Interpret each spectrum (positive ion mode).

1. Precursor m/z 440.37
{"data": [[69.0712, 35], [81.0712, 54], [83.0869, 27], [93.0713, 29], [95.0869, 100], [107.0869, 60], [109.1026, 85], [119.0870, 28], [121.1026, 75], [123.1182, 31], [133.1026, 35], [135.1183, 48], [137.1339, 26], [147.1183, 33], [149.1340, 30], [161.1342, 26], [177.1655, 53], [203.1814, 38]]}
Low-mass fragments fit 137.1339 C10H17+, 119.0870 C9H11+, 109.1026 C8H13+, 107.0869 C8H11+, 95.0869 C7H11+, 93.0713 C7H9+, 83.0869 C6H11+, 81.0712 C6H9+, 69.0712 C5H9+. RT 484 s.

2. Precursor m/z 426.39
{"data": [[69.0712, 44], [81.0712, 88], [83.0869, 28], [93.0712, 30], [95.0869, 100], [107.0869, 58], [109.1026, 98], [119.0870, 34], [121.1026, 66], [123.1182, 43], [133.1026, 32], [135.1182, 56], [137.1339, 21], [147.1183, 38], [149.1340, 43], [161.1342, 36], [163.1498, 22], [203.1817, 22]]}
Low-mass fragments fit 137.1339 C10H17+, 119.0870 C9H11+, 109.1026 C8H13+, 107.0869 C8H11+, 95.0869 C7H11+, 93.0712 C7H9+, 83.0869 C6H11+, 81.0712 C6H9+, 69.0712 C5H9+. RT 481 s.

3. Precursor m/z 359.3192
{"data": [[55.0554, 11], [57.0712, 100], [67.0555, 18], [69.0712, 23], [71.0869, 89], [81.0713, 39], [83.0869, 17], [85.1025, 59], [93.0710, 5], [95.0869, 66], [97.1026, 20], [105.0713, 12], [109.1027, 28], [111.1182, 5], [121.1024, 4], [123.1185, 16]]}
Low-mass fragments fit 111.1182 C8H15+, 105.0713 C8H9+, 97.1026 C7H13+, 95.0869 C7H11+, 85.1025 C6H13+, 83.0869 C6H11+, 69.0712 C5H9+, 67.0555 C5H7+, 55.0554 C4H7+. RT 482 s.

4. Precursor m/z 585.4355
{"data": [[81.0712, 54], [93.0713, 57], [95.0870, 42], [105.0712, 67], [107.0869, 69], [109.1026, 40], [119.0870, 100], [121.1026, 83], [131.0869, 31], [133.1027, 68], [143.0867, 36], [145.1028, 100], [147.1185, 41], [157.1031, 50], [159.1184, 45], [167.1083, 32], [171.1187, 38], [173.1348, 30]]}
Low-mass fragments fit 167.1083 C10H15O2+, 143.0867 C11H11+, 131.0869 C10H11+, 119.0870 C9H11+, 109.1026 C8H13+, 107.0869 C8H11+, 105.0712 C8H9+, 81.0712 C6H9+. RT 482 s.

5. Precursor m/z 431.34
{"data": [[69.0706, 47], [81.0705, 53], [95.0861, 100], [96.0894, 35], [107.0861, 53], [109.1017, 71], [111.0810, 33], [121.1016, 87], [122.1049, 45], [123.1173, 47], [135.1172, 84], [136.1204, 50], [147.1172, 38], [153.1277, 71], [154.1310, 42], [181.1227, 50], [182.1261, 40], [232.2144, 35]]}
Low-mass fragments fit 109.1017 C8H13+, 107.0861 C8H11+, 95.0861 C7H11+, 81.0705 C6H9+, 69.0706 C5H9+. RT 487 s.

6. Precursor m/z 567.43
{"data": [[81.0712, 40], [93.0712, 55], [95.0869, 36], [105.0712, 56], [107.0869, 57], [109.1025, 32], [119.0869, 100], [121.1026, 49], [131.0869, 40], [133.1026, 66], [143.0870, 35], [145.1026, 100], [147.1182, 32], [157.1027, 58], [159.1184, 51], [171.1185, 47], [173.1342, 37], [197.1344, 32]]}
Low-mass fragments fit 173.1342 C13H17+, 171.1185 C13H15+, 157.1027 C12H13+, 143.0870 C11H11+, 131.0869 C10H11+, 119.0869 C9H11+, 109.1025 C8H13+, 107.0869 C8H11+, 105.0712 C8H9+, 95.0869 C7H11+, 93.0712 C7H9+, 81.0712 C6H9+. RT 482 s.

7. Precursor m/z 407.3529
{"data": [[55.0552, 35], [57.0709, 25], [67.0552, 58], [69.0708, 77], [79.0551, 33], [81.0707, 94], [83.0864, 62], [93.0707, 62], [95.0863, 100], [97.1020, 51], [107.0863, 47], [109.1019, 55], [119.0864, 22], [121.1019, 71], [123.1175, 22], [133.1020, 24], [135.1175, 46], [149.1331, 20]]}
Low-mass fragments fit 119.0864 C9H11+, 109.1019 C8H13+, 107.0863 C8H11+, 97.1020 C7H13+, 95.0863 C7H11+, 93.0707 C7H9+, 83.0864 C6H11+, 81.0707 C6H9+, 79.0551 C6H7+, 69.0708 C5H9+, 67.0552 C5H7+, 57.0709 C4H9+, 55.0552 C4H7+. RT 486 s.

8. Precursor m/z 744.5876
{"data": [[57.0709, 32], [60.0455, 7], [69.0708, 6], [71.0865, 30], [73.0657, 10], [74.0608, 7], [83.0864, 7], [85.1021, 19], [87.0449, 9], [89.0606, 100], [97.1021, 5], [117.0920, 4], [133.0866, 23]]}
Low-mass fragments fit 89.0606 C4H9O2+, 87.0449 C4H7O2+, 85.1021 C6H13+, 83.0864 C6H11+, 74.0608 C3H8NO+, 73.0657 C4H9O+, 71.0865 C5H11+, 69.0708 C5H9+, 60.0455 C2H6NO+, 57.0709 C4H9+. Possible markers: 89.0606 (polyethylene glycol unit). RT 486 s.

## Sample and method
Organism: Euphorbiaceae
Mass spectrometer: Q-Exactive Plus
Study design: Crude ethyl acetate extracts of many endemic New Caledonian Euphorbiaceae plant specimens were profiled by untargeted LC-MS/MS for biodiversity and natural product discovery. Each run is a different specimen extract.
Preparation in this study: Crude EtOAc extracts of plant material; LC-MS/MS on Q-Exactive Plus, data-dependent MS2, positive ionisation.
Material: plant crude extract
Method: Q-Exactive Plus, ddMS2, positive mode
Extract: ethyl acetate
Setting: New Caledonia
Data set: New Caledonian Euphorbiaceae part2
